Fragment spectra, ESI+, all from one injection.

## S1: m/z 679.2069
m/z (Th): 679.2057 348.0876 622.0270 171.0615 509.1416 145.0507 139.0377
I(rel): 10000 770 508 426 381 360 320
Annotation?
Ion formula C26H40NaO19+; adduct and structure open. This ion alone may not settle the call. RT = 0.5 min

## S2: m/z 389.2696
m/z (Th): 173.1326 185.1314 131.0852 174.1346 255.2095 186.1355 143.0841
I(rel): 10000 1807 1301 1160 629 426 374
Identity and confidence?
Small ions: 173.1326 C13H17+, 131.0852 C10H11+. RT = 7.7 min

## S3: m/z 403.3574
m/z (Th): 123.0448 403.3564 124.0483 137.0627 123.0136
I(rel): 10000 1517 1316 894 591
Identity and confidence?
Likely formula C27H46O2 ([M+H]+, ion C27H47O2+). Estimated probability 0.71. RT = 9.5 min.
Ranked candidates for C27H46O2 [M+H]+: 0.14 CCCCCCCCCCCCCCCCCCCCCC1=CC(=O)C=CC1=O (in silico) | 0.06 2-henicos-1-enylbenzene-1,3-diol, CCCCCCCCCCCCCCCCCCCC=Cc1c(O)cccc1O | 0.80 other

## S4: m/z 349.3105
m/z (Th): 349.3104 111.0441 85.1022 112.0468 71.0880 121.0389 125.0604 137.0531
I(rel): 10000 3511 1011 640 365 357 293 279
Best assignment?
Likely formula C23H40O2 ([M+H]+, ion C23H41O2+). Estimated probability 0.87. RT = 9.6 min.
Ranked candidates for C23H40O2 [M+H]+: 0.37 5-Heptadecylresorcinol, CCCCCCCCCCCCCCCCCc1cc(O)cc(O)c1 | 0.09 4-heptadecoxyphenol, CCCCCCCCCCCCCCCCCOc1ccc(O)cc1 | 0.08 5-(15-methylhexadecyl)benzene-1,3-diol, CC(C)CCCCCCCCCCCCCCc1cc(O)cc(O)c1 | 0.06 4-heptadecylcatechol, CCCCCCCCCCCCCCCCCc1ccc(O)c(O)c1 | 0.05 3-Heptadecylcatechol, CCCCCCCCCCCCCCCCCc1cccc(O)c1O | 0.35 other

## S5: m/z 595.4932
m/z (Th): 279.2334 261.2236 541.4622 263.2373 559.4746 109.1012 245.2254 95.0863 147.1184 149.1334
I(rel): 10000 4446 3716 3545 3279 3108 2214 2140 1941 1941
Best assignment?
Mass differences fit 2 H2O to 559.4746, 3 H2O to 541.4622. Likely formula C36H66O6 ([M+H]+, ion C36H67O6+). Estimated probability 0.76. RT = 9.8 min

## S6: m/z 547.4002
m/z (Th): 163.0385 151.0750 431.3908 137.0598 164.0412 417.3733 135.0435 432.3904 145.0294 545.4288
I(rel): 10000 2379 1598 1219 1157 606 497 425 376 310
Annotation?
Ion formula probably C33H55O6+. Estimated probability 0.85. RT = 9.8 min

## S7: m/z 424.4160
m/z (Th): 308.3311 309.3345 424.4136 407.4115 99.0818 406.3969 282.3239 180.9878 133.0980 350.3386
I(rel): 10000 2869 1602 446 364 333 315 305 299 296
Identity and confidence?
Tentative formulas, best first: C27H54NO2+, score 0.53. If right, neutral C27H53NO2, [M+H]+. RT = 10.0 min

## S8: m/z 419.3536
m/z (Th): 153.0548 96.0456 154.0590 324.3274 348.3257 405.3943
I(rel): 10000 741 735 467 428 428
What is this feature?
Ion formula probably C27H47O3+. A better scan would help confirm this. Estimated probability 0.88. RT = 10.4 min

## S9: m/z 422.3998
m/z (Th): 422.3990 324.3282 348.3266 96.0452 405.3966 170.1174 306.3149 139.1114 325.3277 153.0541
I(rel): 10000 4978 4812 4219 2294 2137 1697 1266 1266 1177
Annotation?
Ion formula probably C27H52NO2+. Estimated probability 0.65. RT = 10.5 min

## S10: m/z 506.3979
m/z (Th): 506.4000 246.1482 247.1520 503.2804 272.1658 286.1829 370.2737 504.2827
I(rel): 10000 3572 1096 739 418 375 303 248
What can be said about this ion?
Ion formula probably C27H57NO5P+. RT = 11.9 min

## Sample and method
Source given for the study: food metagenome
Acquired on: maXis
Run details: extract: ethanol-water (19:1); food category: food_source_plant; method: C18 reverse phase UHPLC, ESI positive, Bruker maXis impact HD; setting: solid material, frozen; material: Wheat_bran_unprocessed
Data set: GFOP - Food - Beverage - Data set 1
